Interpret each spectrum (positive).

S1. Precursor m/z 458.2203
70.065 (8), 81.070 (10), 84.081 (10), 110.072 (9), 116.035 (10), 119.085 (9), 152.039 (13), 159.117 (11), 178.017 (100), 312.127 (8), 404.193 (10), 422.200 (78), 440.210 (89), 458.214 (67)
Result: Precursor loses H2O to 440.210, 2 H2O to 422.200. Fragments with one fitting formula: 159.117 C12H15+, 84.081 C5H10N+, 81.070 C6H9+, 70.065 C4H8N+. Retention time: 8.3 min. Collision energy 32.

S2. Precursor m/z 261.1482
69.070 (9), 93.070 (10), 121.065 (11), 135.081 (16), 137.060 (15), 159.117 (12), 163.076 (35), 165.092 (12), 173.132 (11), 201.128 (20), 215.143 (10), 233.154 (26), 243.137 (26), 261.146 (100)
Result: Precursor loses H2O to 243.137, CO to 233.154, CH2O2 to 215.143, C2H4O2 to 201.128. Fragments with one fitting formula: 173.132 C13H17+, 159.117 C12H15+, 135.081 C9H11O+, 121.065 C8H9O+, 93.070 C7H9+, 69.070 C5H9+. Retention time: 8.3 min. Collision energy 32.

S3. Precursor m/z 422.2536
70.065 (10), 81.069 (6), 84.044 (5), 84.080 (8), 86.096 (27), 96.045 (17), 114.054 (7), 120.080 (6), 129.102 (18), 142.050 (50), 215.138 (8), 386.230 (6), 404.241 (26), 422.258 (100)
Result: Fragments with one fitting formula: 142.050 C6H8NO3+, 129.102 C6H13N2O+, 120.080 C8H10N+, 114.054 C5H8NO2+, 96.045 C5H6NO+, 86.096 C5H12N+, 84.044 C4H6NO+, 81.069 C6H9+, 70.065 C4H8N+. The spectrum may be mixed. Retention time: 8.3 min. Collision energy 32.

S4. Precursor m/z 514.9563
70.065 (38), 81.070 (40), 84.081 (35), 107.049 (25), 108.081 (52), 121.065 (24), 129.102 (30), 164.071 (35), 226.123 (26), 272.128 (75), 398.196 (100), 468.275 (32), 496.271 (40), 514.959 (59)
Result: Fragments with one fitting formula: 129.102 C6H13N2O+, 121.065 C8H9O+, 108.081 C7H10N+, 107.049 C7H7O+, 84.081 C5H10N+, 81.070 C6H9+, 70.065 C4H8N+. The spectrum may be mixed. Retention time: 8.3 min. Collision energy 32.

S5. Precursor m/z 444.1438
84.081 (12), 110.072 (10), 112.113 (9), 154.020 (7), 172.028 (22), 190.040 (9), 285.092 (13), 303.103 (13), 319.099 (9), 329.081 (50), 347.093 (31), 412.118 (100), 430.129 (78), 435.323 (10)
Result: Precursor loses CH4O to 412.118. Formula candidates: C18H26N3O8S+ 0.58. The first would be C18H25N3O8S as [M+H]+. Under C18H26N3O8S+: fragment formulas: 430.129 C17H24N3O8S+, 412.118 C17H22N3O7S+, 329.081 C13H17N2O6S+, 319.099 C17H19O4S+, 172.028 C3H10NO5S+, 112.113 C7H14N+, 110.072 C5H8N3+, 84.081 C5H10N+. Retention time: 8.3 min. Collision energy 32.

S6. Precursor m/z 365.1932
84.081 (1), 110.072 (1), 218.870 (1), 329.171 (2), 333.078 (9), 336.934 (2), 347.183 (15, C18H28NaO5+ loss of H2O), 351.083 (1), 365.194 (100, C18H30NaO6+ (precursor))
Result: C18H30NaO6+; most likely C18H30O6 as [M+Na]+. No structure assigned. A better scan would help confirm this. Estimated probability 0.78. Retention time: 8.3 min. Collision energy 32.
Candidates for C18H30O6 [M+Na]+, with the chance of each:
- 2,3-Dinor-6-keto-prostaglandin F1 a, CCCCCC(O)C=CC1C(O)CC(O)C1CC(=O)CCC(=O)O, p=0.25
- 2,3-Dinor-TXB2 (LMFA03030003), CCCCCC(O)C=CC1OC(O)CC(O)C1CC=CCC(=O)O, p=0.06
- something else, p=0.69

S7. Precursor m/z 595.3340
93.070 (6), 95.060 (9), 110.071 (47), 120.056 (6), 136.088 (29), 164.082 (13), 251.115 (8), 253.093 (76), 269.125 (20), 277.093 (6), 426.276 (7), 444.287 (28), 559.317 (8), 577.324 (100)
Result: Precursor loses H2O to 577.324. Formula candidates: C29H47N4O9+ 0.80. The first would be C29H46N4O9 as [M+H]+. Under C29H47N4O9+: assigned ions: 577.324 C29H45N4O8+, 444.287 C25H38N3O4+, 426.276 C25H36N3O3+, 269.125 C11H17N4O4+, 251.115 C11H15N4O3+, 164.082 C8H10N3O+, 136.088 C7H10N3+, 120.056 C6H6N3+, 110.071 C5H8N3+, 95.060 C5H7N2+, 93.070 C7H9+. Retention time: 8.3 min. Collision energy 32.

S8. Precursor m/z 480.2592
81.070 (6, C6H9+), 84.045 (6, C4H6NO+), 108.045 (5, C6H6NO+), 119.086 (5, C9H11+), 136.039 (9, C7H6NO2+), 154.050 (13, C7H8NO3+), 159.118 (5, C12H15+), 174.076 (6, C7H12NO4+), 182.045 (24, C8H8NO4+), 200.055 (30, C8H10NO5+), 261.187 (5), 444.239 (6, C25H34NO6+ loss of 2 H2O), 462.248 (24, C25H36NO7+ loss of H2O), 480.262 (100, C25H38NO8+ (precursor))
Result: C25H38NO8+; most likely C25H37NO8 as [M+H]+. No structure assigned. Estimated probability 0.75. Retention time: 8.3 min. Collision energy 32.

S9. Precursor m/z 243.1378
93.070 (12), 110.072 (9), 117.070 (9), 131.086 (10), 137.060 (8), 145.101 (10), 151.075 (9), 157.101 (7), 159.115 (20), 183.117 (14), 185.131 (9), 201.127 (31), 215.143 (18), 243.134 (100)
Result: Precursor loses CO to 215.143, C2H2O to 201.127, C2H4O2 to 183.117. Fragments with one fitting formula: 157.101 C12H13+, 145.101 C11H13+, 131.086 C10H11+, 117.070 C9H9+, 110.072 C5H8N3+, 93.070 C7H9+. Retention time: 8.3 min. Collision energy 32.

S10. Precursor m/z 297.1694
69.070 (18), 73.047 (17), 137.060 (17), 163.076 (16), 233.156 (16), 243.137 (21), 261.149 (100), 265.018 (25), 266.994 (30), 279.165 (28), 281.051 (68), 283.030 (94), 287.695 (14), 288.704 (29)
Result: Precursor loses 2 H2O to 261.149. Fragments with one fitting formula: 69.070 C5H9+. The spectrum may be mixed. Retention time: 8.3 min. Collision energy 32.

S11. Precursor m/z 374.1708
70.065 (19, C4H8N+), 84.044 (4), 116.071 (100, C5H10NO2+), 120.081 (23, C8H10N+), 186.091 (4), 231.113 (20, C13H15N2O2+)
Result: Tentatively O=C1CCC(C(=O)NC(Cc2ccccc2)C(=O)N2CCCC2C(=O)O)N1 or a related isomer (C19H23N3O5, [M+H]+). Estimated probability 0.62. Retention time: 8.4 min. Collision energy 32.
Candidates, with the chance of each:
- O=C1CCC(C(=O)NC(Cc2ccccc2)C(=O)N2CCCC2C(=O)O)N1 as [M+H]+, p=0.62
- Glu-Phe-Pro, NC(CCC(=O)O)C(=O)NC(Cc1ccccc1)C(=O)N1CCCC1C(=O)O as [M+H-H2O]+, p=0.08
- something else, p=0.30

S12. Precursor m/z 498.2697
70.065 (21, C4H8N+), 72.081 (58, C4H10N+), 84.044 (20, C4H6NO+), 84.081 (23, C5H10N+), 86.097 (20, C5H12N+), 99.055 (20), 110.072 (22), 148.060 (18, C5H10NO4+), 181.097 (94), 200.055 (21, C8H10NO5+), 256.131 (22, C13H20O5+•), 359.652 (31), 462.248 (19, C25H36NO7+ loss of 2 H2O), 480.261 (100, C25H38NO8+ loss of H2O)
Result: Tentative composition C25H40NO9+. Estimated probability 0.54. Retention time: 8.4 min. Collision energy 32.

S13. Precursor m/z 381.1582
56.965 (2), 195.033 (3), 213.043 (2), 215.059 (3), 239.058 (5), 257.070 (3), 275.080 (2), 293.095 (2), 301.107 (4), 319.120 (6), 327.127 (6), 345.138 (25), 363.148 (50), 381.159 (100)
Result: Precursor loses H2O to 363.148, 2 H2O to 345.138, 3 H2O to 327.127. Retention time: 8.4 min. Collision energy 32.

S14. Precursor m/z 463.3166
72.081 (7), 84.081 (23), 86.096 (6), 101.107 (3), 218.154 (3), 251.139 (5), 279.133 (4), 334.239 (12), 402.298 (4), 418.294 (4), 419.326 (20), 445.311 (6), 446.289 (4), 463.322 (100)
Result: Precursor loses CO2 to 419.326, CH3NO to 418.294. Formula candidates: C26H43N2O5+ 0.90. Under C26H43N2O5+: fragments: 419.326 C25H43N2O3+, 418.294 C25H40NO4+, 334.239 C20H32NO3+, 251.139 C13H19N2O3+, 218.154 C14H20NO+, 101.107 C5H13N2+, 86.096 C5H12N+, 84.081 C5H10N+, 72.081 C4H10N+. Retention time: 8.4 min. Collision energy 32.

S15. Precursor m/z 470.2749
81.070 (6, C6H9+), 84.044 (13, C4H6NO+), 84.081 (5, C5H10N+), 86.096 (4, C5H12N+), 93.070 (6, C7H9+), 102.056 (4, C4H8NO2+), 110.071 (7), 121.065 (5, C8H9O+), 130.050 (100, C5H8NO3+), 172.061 (17, C7H10NO4+), 295.170 (4), 426.273 (10), 434.234 (5), 452.271 (49)
Result: Tentative composition C24H40NO8+. Estimated probability 0.81. Retention time: 8.4 min. Collision energy 32.

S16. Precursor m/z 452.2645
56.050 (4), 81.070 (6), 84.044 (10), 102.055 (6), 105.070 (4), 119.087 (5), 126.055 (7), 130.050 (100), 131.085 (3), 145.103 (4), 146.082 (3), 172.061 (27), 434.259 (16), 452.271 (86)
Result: Fragments with one fitting formula: 172.061 C7H10NO4+, 130.050 C5H8NO3+, 126.055 C6H8NO2+, 102.055 C4H8NO2+, 84.044 C4H6NO+, 81.070 C6H9+. Retention time: 8.4 min. Collision energy 32.

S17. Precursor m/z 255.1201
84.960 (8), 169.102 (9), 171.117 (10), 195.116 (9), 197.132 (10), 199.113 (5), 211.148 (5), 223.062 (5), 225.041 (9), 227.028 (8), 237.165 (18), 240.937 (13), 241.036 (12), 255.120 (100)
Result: Fragments with one fitting formula: 171.117 C13H15+, 169.102 C13H13+. Retention time: 8.4 min. Collision energy 32.

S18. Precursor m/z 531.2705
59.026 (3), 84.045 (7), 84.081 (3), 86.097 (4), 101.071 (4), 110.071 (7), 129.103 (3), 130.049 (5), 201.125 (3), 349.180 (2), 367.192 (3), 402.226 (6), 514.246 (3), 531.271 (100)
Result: Fragments with one fitting formula: 110.071 C5H8N3+, 101.071 C4H9N2O+, 86.097 C5H12N+, 84.081 C5H10N+, 84.045 C4H6NO+. Retention time: 8.4 min. Collision energy 32.

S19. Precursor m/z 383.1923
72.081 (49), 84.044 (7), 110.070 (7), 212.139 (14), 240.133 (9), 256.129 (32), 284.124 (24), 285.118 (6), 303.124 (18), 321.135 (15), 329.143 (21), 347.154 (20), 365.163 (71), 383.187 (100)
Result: Fragments with one fitting formula: 84.044 C4H6NO+, 72.081 C4H10N+. Retention time: 8.4 min. Collision energy 32.

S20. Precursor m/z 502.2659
135.031 (2), 152.057 (100, C5H6N5O+), 185.097 (3), 201.126 (2), 231.139 (2), 297.185 (5, C20H25O2+), 315.196 (13, C20H27O3+), 333.206 (6, C20H29O4+), 484.256 (9, C25H34N5O5+ loss of H2O), 502.267 (28, C25H36N5O6+ (precursor))
Result: Tentative composition C25H36N5O6+. Estimated probability 0.66. Retention time: 8.4 min. Collision energy 32.
Candidates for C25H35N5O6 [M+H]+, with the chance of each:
- O=C(CCCC=CCC1C(=O)CC(O)C1C=CC(O)CCCCCO)Nc1nc2[nH]cnc2c(=O)[nH]1 (in silico), p=0.12
- something else, p=0.88

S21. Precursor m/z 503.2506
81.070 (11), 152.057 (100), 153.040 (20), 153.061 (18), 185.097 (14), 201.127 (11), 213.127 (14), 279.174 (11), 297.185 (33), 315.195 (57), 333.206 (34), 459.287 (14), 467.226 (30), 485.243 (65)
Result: Fragments with one fitting formula: 81.070 C6H9+. The spectrum may be mixed. Retention time: 8.4 min. Collision energy 32.

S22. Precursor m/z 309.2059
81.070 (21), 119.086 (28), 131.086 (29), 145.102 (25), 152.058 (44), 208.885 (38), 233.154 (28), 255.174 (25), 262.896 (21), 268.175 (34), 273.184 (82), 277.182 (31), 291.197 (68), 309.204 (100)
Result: Precursor loses 3 H2O to 255.174. Fragments with one fitting formula: 131.086 C10H11+, 81.070 C6H9+. Retention time: 8.4 min. Collision energy 32.

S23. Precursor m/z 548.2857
55.055 (18, C4H7+), 60.920 (17), 83.086 (24, C6H11+), 91.054 (11, C7H7+), 93.070 (39, C7H9+), 109.089 (14), 110.072 (10), 111.081 (20, C7H11O+), 223.083 (19), 342.206 (37, C21H28NO3+), 388.212 (62, C22H30NO5+), 470.291 (17, C28H40NO5+ loss of CH2O4), 498.284 (11), 516.297 (100)
Result: Tentative composition C29H42NO9+. Estimated probability 0.51. The spectrum may be mixed. Retention time: 8.5 min. Collision energy 32.

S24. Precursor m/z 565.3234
72.081 (20, C4H10N+), 84.045 (10, C4H6NO+), 86.096 (11, C5H12N+), 95.060 (5, C5H7N2+), 110.071 (47, C5H8N3+), 136.089 (16, C9H12O+•), 164.082 (7, C8H10N3O+), 201.123 (10, C9H17N2O3+), 213.098 (6), 223.083 (100, C9H11N4O3+), 239.114 (25, C10H15N4O3+), 426.273 (5), 444.286 (13, C25H38N3O4+), 547.313 (65, C28H43N4O7+ loss of H2O)
Result: C28H45N4O8+; most likely C28H44N4O8 as [M+H]+. No structure assigned. Estimated probability 0.76. Retention time: 8.5 min. Collision energy 32.

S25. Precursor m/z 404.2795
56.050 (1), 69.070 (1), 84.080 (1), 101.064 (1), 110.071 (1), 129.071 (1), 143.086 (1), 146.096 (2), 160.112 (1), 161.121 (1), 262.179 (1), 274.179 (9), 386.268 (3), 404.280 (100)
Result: Tentative composition C24H38NO4+. Retention time: 8.5 min. Collision energy 32.

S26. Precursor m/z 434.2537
72.081 (4, C4H10N+), 84.081 (13, C5H10N+), 110.071 (4), 112.112 (2, C7H14N+), 129.103 (2), 152.071 (5, C8H10NO2+), 153.080 (2), 166.087 (9, C9H12NO2+), 192.103 (2), 206.117 (2, C12H16NO2+), 304.158 (2), 388.258 (2), 416.242 (10), 434.254 (100, C24H36NO6+ (precursor))
Result: Tentative composition C24H36NO6+. Estimated probability 0.58. Retention time: 8.5 min. Collision energy 32.

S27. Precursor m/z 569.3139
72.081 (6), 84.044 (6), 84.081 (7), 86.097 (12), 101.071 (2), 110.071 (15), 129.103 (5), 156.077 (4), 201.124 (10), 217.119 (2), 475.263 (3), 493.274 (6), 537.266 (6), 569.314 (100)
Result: Fragments with one fitting formula: 156.077 C6H10N3O2+, 129.103 C6H13N2O+, 110.071 C5H8N3+, 101.071 C4H9N2O+, 86.097 C5H12N+, 84.081 C5H10N+, 84.044 C4H6NO+, 72.081 C4H10N+. Formula candidates: C22H45N6O11+ 0.37. Retention time: 8.5 min. Collision energy 32.

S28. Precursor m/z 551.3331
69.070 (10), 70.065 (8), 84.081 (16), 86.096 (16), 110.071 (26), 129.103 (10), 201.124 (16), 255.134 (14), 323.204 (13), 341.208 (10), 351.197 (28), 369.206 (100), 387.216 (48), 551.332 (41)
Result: Fragments with one fitting formula: 129.103 C6H13N2O+, 110.071 C5H8N3+, 86.096 C5H12N+, 84.081 C5H10N+, 70.065 C4H8N+, 69.070 C5H9+. Retention time: 8.5 min. Collision energy 32.

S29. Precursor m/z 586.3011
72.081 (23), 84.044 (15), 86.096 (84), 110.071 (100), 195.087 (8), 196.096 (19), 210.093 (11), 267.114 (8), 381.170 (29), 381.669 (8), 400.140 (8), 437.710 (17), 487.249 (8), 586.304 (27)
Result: Fragments with one fitting formula: 110.071 C5H8N3+, 86.096 C5H12N+, 84.044 C4H6NO+, 72.081 C4H10N+. The spectrum may be mixed. Retention time: 8.5 min. Collision energy 32.

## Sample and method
Organism or sample type: Homo sapiens
Acquired on: Thermo Q Exactive HF-X Orbitrap
Study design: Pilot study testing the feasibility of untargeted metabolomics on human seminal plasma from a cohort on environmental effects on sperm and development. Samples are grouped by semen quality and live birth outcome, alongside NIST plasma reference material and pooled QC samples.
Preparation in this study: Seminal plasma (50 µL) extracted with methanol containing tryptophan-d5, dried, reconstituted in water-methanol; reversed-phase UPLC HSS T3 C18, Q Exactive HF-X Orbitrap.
Birth outcome: Not-live birth
Material: seminal plasma
Clinical group: low semen quality
Run details: seminal quality: LSQ
Title: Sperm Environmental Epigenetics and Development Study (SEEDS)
